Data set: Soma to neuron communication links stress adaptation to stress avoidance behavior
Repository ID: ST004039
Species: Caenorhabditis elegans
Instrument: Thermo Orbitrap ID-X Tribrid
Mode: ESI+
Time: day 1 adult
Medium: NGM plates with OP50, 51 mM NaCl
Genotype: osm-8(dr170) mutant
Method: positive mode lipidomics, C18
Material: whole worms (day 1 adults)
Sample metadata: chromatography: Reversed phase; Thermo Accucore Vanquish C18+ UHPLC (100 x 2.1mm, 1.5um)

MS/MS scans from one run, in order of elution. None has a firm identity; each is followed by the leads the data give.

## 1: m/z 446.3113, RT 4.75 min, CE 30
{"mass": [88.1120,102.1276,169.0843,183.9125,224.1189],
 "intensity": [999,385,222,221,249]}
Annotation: Small ions: 102.1276 C6H16N+, 88.1120 C5H14N+. The spectrum may be mixed.

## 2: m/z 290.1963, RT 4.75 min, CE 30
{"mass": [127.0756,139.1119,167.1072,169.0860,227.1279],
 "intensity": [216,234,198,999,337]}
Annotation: Ion formula probably C14H28NO5+. A better scan would help confirm this. Some main peaks are unassigned, so the spectrum may be mixed. The spectrum may be mixed.

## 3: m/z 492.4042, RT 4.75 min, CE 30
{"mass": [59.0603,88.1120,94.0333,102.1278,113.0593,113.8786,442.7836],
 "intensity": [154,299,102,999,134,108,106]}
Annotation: Ion formula probably C30H54NO4+. The spectrum may be mixed.
Peak assignments: 88.1120: C5H14N+ | 102.1278: C6H16N+ | 113.0593: C6H9O2+

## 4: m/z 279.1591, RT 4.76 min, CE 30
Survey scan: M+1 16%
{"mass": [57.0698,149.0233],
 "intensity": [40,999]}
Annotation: Tentatively Dibutyl phthalate, CCCCOC(=O)c1ccccc1C(=O)OCCCC or a related isomer (C16H22O4, [M+H]+). Class: Benzene and substituted derivatives.
Peak assignments: 57.0698: C4H9+ | 149.0233: C8H5O3+
Structure candidates for C16H22O4 [M+H]+, most likely first: Dibutyl phthalate, CCCCOC(=O)c1ccccc1C(=O)OCCCC 0.55 | Diisobutyl phthalate, CC(C)COC(=O)c1ccccc1C(=O)OCC(C)C 0.11 | something else 0.34

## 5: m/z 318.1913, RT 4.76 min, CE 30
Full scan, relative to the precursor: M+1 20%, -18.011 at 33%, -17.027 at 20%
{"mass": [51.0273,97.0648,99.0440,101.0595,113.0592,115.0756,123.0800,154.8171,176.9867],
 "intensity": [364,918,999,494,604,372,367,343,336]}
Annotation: Ion formula probably C15H28NO6+.
Peak assignments: 97.0648: C6H9O+ | 99.0440: C5H7O2+ | 101.0595: C5H9O2+ | 113.0592: C6H9O2+ | 115.0756: C6H11O2+ | 123.0800: C8H11O+

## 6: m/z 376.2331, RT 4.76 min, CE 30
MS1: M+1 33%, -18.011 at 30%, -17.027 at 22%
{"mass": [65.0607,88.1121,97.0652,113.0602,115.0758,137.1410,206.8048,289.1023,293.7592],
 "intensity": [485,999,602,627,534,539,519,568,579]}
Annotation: Ion formula probably C18H34NO7+. A better scan would help confirm this.
Peak assignments: 88.1121: C5H14N+ | 97.0652: C6H9O+ | 113.0602: C6H9O2+ | 115.0758: C6H11O2+

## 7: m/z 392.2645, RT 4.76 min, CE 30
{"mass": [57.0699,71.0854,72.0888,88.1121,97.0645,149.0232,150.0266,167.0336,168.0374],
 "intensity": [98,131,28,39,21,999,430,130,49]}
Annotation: Ion formula probably C19H38NO7+. Another ion of the same compound would help confirm this. The spectrum may be mixed.
Peak assignments: 57.0699: C4H9+ | 71.0854: C5H11+ | 149.0232: C8H5O3+ | 167.0336: C8H7O4+

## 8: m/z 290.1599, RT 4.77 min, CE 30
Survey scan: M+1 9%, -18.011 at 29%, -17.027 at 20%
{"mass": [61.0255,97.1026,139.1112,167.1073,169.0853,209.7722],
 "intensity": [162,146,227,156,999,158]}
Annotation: The ion is C13H24NO6+. A better scan would help confirm this.
Peak assignments: 139.1112: C9H15O+ | 167.1073: C10H15O2+ | 169.0853: C9H13O3+

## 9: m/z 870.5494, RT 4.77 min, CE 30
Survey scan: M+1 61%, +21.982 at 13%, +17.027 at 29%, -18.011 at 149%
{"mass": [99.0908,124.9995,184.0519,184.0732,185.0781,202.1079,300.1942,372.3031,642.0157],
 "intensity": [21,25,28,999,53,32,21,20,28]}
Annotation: Ion formula probably C46H81NO12P+. A better scan would help confirm this.
Peak assignments: 184.0732: C5H15NO4P+

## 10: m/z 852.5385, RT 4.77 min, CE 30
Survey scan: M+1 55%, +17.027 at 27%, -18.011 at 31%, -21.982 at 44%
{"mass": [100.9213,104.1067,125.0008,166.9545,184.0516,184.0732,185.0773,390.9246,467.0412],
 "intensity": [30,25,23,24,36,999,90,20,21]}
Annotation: Ion formula probably C46H79NO11P+.
Peak assignments: 184.0732: C5H15NO4P+
Structure candidates for C46H78NO11P [M+H]+, most likely first: CCCCCC=CCC=CCC=CCCCCC(=O)OCC(COP(=O)([O-])OCC[N+](C)(C)C)OC(=O)CCCC=CCC1C(O)CC(=O)C1C=CC(O)CCCCC 0.09 | CCCCCC=CCC=CCC=CCCCCC(=O)OC(COC(=O)CCCC=CCC1C(=O)CC(O)C1C=CC(O)CCCCC)COP(=O)([O-])OCC[N+](C)(C)C 0.05 | something else 0.86

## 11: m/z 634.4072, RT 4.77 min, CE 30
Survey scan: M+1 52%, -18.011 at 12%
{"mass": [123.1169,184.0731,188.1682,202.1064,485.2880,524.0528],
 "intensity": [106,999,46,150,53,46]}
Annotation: C32H61NO9P+; most likely C32H60NO9P as [M+H]+. No structure assigned. Class: Glycerophospholipids.
Peak assignments: 123.1169: C9H15+ | 184.0731: C5H15NO4P+ | 202.1064: C9H16NO4+ | 485.2880: C22H46O9P+

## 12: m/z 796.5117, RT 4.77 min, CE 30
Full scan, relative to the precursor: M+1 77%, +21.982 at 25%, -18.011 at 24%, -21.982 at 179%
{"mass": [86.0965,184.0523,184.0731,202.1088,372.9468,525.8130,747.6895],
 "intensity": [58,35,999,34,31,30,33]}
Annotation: Probably PS 37:5, C43H74NO10P, as [M+H]+.
Peak assignments: 86.0965: C5H12N+ | 184.0731: C5H15NO4P+

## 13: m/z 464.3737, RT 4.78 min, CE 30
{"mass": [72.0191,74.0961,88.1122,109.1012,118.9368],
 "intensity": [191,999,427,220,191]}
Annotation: Ion formula probably C28H50NO4+. The spectrum may be mixed.
Peak assignments: 74.0961: C4H12N+ | 88.1122: C5H14N+ | 109.1012: C8H13+

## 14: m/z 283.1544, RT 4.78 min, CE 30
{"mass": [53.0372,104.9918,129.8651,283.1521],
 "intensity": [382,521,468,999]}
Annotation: Ion formula probably C15H23O5+. A better scan would help confirm this. The spectrum may be mixed.

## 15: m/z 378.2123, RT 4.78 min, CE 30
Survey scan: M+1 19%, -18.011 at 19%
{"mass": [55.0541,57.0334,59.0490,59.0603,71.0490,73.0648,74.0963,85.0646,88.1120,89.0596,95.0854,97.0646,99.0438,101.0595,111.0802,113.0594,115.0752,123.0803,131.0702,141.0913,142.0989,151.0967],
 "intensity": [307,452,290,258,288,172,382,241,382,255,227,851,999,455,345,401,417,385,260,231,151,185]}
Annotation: Ion formula probably C17H32NO8+. A better scan would help confirm this.
Peak assignments: 55.0541: C4H7+ | 57.0334: C3H5O+ | 59.0490: C3H7O+ | 71.0490: C4H7O+ | 73.0648: C4H9O+ | 85.0646: C5H9O+ | 89.0596: C4H9O2+ | 95.0854: C7H11+ | 97.0646: C6H9O+ | 99.0438: C5H7O2+ | 101.0595: C5H9O2+ | 111.0802: C7H11O+ | 113.0594: C6H9O2+ | 115.0752: C6H11O2+ | 123.0803: C8H11O+ | 131.0702: C6H11O3+ | 141.0913: C8H13O2+ | 151.0967: C6H15O4+
